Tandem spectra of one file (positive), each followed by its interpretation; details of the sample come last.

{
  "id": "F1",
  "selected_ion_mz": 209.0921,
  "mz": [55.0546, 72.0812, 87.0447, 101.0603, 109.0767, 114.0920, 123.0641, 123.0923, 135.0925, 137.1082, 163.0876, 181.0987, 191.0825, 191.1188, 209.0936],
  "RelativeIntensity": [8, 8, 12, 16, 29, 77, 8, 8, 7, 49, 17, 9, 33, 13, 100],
  "label": ["C4H7+ (loss of C6H6N2O3)", "C4H10N+ (loss of C6H3NO3)", "C4H7O2+ (loss of C6H6N2O)", "C5H9O2+ (loss of C5H4N2O)", "C6H9N2+ (loss of C4H4O3)", "", "", "C7H11N2+ (loss of C3H2O3)", "C8H11N2+ (loss of C2H2O3)", "C8H13N2+ (loss of C2O3)", "C9H11N2O+ (loss of CH2O2)", "C9H13N2O2+ (loss of CO)", "C10H11N2O2+ (loss of H2O)", "", "C10H13N2O3+ (precursor)"]
}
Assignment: Likely formula C10H12N2O3 ([M+H]+, ion C10H13N2O3+). CE 30.

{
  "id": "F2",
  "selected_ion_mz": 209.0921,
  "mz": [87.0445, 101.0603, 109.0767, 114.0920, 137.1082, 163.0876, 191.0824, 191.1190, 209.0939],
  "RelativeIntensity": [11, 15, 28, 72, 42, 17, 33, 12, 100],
  "label": ["C4H7O2+ (loss of C6H6N2O)", "C5H9O2+ (loss of C5H4N2O)", "C6H9N2+ (loss of C4H4O3)", "", "C8H13N2+ (loss of C2O3)", "C9H11N2O+ (loss of CH2O2)", "C10H11N2O2+ (loss of H2O)", "", "C10H13N2O3+ (precursor)"]
}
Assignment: Likely formula C10H12N2O3 ([M+H]+, ion C10H13N2O3+). CE 30.

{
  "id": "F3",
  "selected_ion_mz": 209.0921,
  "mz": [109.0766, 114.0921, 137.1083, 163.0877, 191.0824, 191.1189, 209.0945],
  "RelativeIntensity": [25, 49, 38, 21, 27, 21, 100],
  "label": ["C6H9N2+ (loss of C4H4O3)", "", "C8H13N2+ (loss of C2O3)", "C9H11N2O+ (loss of CH2O2)", "C10H11N2O2+ (loss of H2O)", "", "C10H13N2O3+ (precursor)"]
}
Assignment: Likely formula C10H12N2O3 ([M+H]+, ion C10H13N2O3+). This scan alone may not settle the call. CE 30.

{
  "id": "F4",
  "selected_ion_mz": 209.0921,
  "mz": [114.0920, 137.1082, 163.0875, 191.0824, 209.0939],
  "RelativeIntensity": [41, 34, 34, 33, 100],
  "label": ["", "C8H13N2+ (loss of C2O3)", "C9H11N2O+ (loss of CH2O2)", "C10H11N2O2+ (loss of H2O)", "C10H13N2O3+ (precursor)"]
}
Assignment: Likely formula C10H12N2O3 ([M+H]+, ion C10H13N2O3+). CE 30.

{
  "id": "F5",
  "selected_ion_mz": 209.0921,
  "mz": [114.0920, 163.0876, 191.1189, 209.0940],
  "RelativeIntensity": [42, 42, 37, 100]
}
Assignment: Ion formula probably C10H13N2O3+. This scan alone may not settle the call. CE 30.

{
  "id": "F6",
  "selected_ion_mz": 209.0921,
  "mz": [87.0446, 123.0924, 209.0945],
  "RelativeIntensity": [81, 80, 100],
  "label": ["C4H7O2+ (loss of C6H6N2O)", "C7H11N2+ (loss of C3H2O3)", "C10H13N2O3+ (precursor)"]
}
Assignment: Likely formula C10H12N2O3 ([M+H]+, ion C10H13N2O3+). This scan alone may not settle the call. CE 30.

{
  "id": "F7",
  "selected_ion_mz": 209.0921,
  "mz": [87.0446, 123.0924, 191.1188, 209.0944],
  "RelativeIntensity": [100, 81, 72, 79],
  "label": ["C4H7O2+ (loss of C6H6N2O)", "C7H11N2+ (loss of C3H2O3)", "", "C10H13N2O3+ (precursor)"]
}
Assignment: Likely formula C10H12N2O3 ([M+H]+, ion C10H13N2O3+). This scan alone may not settle the call. CE 30.

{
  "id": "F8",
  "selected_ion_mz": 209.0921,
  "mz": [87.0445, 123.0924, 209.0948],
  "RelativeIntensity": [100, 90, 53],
  "label": ["C4H7O2+ (loss of C6H6N2O)", "C7H11N2+ (loss of C3H2O3)", "C10H13N2O3+ (precursor)"]
}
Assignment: Likely formula C10H12N2O3 ([M+H]+, ion C10H13N2O3+). This scan alone may not settle the call. CE 30.

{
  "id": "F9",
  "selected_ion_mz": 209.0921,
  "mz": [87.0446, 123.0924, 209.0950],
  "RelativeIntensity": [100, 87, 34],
  "label": ["C4H7O2+ (loss of C6H6N2O)", "C7H11N2+ (loss of C3H2O3)", "C10H13N2O3+ (precursor)"]
}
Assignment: Likely formula C10H12N2O3 ([M+H]+, ion C10H13N2O3+). This scan alone may not settle the call. CE 30.

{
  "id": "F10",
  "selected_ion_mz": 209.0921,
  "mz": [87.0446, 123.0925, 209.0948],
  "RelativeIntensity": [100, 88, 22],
  "label": ["C4H7O2+ (loss of C6H6N2O)", "C7H11N2+ (loss of C3H2O3)", "C10H13N2O3+ (precursor)"]
}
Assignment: Likely formula C10H12N2O3 ([M+H]+, ion C10H13N2O3+). This scan alone may not settle the call. CE 30.

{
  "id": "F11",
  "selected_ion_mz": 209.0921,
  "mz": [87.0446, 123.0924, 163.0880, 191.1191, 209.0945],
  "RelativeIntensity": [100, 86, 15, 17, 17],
  "label": ["C4H7O2+ (loss of C6H6N2O)", "C7H11N2+ (loss of C3H2O3)", "C9H11N2O+ (loss of CH2O2)", "", "C10H13N2O3+ (precursor)"]
}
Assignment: Likely formula C10H12N2O3 ([M+H]+, ion C10H13N2O3+). CE 30.

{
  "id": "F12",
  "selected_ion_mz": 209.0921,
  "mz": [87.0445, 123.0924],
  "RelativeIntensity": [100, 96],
  "label": ["C4H7O2+ (loss of C6H6N2O)", "C7H11N2+ (loss of C3H2O3)"]
}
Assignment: Likely formula C10H12N2O3 ([M+H]+, ion C10H13N2O3+). This scan alone may not settle the call. CE 30.

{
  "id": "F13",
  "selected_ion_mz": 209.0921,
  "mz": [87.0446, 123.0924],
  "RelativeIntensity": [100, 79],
  "label": ["C4H7O2+ (loss of C6H6N2O)", "C7H11N2+ (loss of C3H2O3)"]
}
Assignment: Likely formula C10H12N2O3 ([M+H]+, ion C10H13N2O3+). This scan alone may not settle the call. CE 30.

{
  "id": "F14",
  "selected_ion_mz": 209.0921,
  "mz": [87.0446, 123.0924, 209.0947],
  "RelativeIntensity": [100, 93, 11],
  "label": ["C4H7O2+ (loss of C6H6N2O)", "C7H11N2+ (loss of C3H2O3)", "C10H13N2O3+ (precursor)"]
}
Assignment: Likely formula C10H12N2O3 ([M+H]+, ion C10H13N2O3+). This scan alone may not settle the call. CE 30.

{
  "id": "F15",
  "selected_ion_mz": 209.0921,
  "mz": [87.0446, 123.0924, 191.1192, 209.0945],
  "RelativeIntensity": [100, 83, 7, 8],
  "label": ["C4H7O2+ (loss of C6H6N2O)", "C7H11N2+ (loss of C3H2O3)", "", "C10H13N2O3+ (precursor)"]
}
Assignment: Likely formula C10H12N2O3 ([M+H]+, ion C10H13N2O3+). CE 30.

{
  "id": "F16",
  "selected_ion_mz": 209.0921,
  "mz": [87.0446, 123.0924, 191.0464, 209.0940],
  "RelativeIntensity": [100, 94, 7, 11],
  "label": ["C4H7O2+ (loss of C6H6N2O)", "C7H11N2+ (loss of C3H2O3)", "", "C10H13N2O3+ (precursor)"]
}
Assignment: Likely formula C10H12N2O3 ([M+H]+, ion C10H13N2O3+). This scan alone may not settle the call. CE 30.

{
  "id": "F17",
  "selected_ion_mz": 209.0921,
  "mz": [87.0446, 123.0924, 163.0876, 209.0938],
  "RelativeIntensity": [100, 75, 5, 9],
  "label": ["C4H7O2+ (loss of C6H6N2O)", "C7H11N2+ (loss of C3H2O3)", "C9H11N2O+ (loss of CH2O2)", "C10H13N2O3+ (precursor)"]
}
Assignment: Likely formula C10H12N2O3 ([M+H]+, ion C10H13N2O3+). This scan alone may not settle the call. CE 30.

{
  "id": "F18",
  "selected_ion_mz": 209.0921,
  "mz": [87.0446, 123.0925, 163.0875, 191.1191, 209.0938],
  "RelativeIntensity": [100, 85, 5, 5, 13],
  "label": ["C4H7O2+ (loss of C6H6N2O)", "C7H11N2+ (loss of C3H2O3)", "C9H11N2O+ (loss of CH2O2)", "", "C10H13N2O3+ (precursor)"]
}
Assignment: Likely formula C10H12N2O3 ([M+H]+, ion C10H13N2O3+). CE 30.

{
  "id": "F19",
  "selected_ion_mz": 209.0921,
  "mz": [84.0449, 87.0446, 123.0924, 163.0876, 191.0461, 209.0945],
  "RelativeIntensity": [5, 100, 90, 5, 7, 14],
  "label": ["C4H6NO+ (loss of C6H7NO2)", "C4H7O2+ (loss of C6H6N2O)", "C7H11N2+ (loss of C3H2O3)", "C9H11N2O+ (loss of CH2O2)", "", "C10H13N2O3+ (precursor)"]
}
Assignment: Likely formula C10H12N2O3 ([M+H]+, ion C10H13N2O3+). CE 30.

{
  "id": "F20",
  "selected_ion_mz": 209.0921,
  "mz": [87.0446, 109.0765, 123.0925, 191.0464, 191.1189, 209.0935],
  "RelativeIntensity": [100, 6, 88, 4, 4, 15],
  "label": ["C4H7O2+ (loss of C6H6N2O)", "C6H9N2+ (loss of C4H4O3)", "C7H11N2+ (loss of C3H2O3)", "", "", "C10H13N2O3+ (precursor)"]
}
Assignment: Likely formula C10H12N2O3 ([M+H]+, ion C10H13N2O3+). CE 30.

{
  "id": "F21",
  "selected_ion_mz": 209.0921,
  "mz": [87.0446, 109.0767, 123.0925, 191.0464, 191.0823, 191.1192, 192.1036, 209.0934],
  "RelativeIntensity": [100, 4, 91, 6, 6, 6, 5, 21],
  "label": ["C4H7O2+ (loss of C6H6N2O)", "C6H9N2+ (loss of C4H4O3)", "C7H11N2+ (loss of C3H2O3)", "", "C10H11N2O2+ (loss of H2O)", "", "", "C10H13N2O3+ (precursor)"]
}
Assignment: Likely formula C10H12N2O3 ([M+H]+, ion C10H13N2O3+). CE 30.

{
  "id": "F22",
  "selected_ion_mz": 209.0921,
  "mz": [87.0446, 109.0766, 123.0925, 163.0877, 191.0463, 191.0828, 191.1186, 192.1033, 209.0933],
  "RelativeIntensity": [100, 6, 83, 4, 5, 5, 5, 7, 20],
  "label": ["C4H7O2+ (loss of C6H6N2O)", "C6H9N2+ (loss of C4H4O3)", "C7H11N2+ (loss of C3H2O3)", "C9H11N2O+ (loss of CH2O2)", "", "C10H11N2O2+ (loss of H2O)", "", "", "C10H13N2O3+ (precursor)"]
}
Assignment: Likely formula C10H12N2O3 ([M+H]+, ion C10H13N2O3+). CE 30.

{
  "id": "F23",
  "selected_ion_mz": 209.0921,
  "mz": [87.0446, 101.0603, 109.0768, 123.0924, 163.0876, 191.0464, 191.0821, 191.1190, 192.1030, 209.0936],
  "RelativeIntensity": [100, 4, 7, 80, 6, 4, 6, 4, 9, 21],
  "label": ["C4H7O2+ (loss of C6H6N2O)", "C5H9O2+ (loss of C5H4N2O)", "C6H9N2+ (loss of C4H4O3)", "C7H11N2+ (loss of C3H2O3)", "C9H11N2O+ (loss of CH2O2)", "", "C10H11N2O2+ (loss of H2O)", "", "", "C10H13N2O3+ (precursor)"]
}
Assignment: Likely formula C10H12N2O3 ([M+H]+, ion C10H13N2O3+). CE 30.

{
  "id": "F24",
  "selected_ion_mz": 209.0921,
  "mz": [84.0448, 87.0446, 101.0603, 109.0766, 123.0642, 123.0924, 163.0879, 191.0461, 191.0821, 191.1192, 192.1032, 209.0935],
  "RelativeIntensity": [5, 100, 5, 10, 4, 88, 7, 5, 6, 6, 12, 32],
  "label": ["C4H6NO+ (loss of C6H7NO2)", "C4H7O2+ (loss of C6H6N2O)", "C5H9O2+ (loss of C5H4N2O)", "C6H9N2+ (loss of C4H4O3)", "", "C7H11N2+ (loss of C3H2O3)", "C9H11N2O+ (loss of CH2O2)", "", "C10H11N2O2+ (loss of H2O)", "", "", "C10H13N2O3+ (precursor)"]
}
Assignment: Likely formula C10H12N2O3 ([M+H]+, ion C10H13N2O3+). CE 30.

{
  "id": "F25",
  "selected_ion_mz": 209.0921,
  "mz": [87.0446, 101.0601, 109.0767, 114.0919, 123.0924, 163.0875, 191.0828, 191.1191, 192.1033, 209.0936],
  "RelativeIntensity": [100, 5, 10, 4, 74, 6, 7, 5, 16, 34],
  "label": ["C4H7O2+ (loss of C6H6N2O)", "C5H9O2+ (loss of C5H4N2O)", "C6H9N2+ (loss of C4H4O3)", "", "C7H11N2+ (loss of C3H2O3)", "C9H11N2O+ (loss of CH2O2)", "C10H11N2O2+ (loss of H2O)", "", "", "C10H13N2O3+ (precursor)"]
}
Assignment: Likely formula C10H12N2O3 ([M+H]+, ion C10H13N2O3+). CE 30.

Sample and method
Acquired on: Thermo Orbitrap Exploris 480
Study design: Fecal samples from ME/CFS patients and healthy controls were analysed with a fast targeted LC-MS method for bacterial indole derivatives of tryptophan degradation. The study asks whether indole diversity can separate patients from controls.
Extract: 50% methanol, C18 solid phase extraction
Material: feces
Clinical group: ME/CFS patient
Run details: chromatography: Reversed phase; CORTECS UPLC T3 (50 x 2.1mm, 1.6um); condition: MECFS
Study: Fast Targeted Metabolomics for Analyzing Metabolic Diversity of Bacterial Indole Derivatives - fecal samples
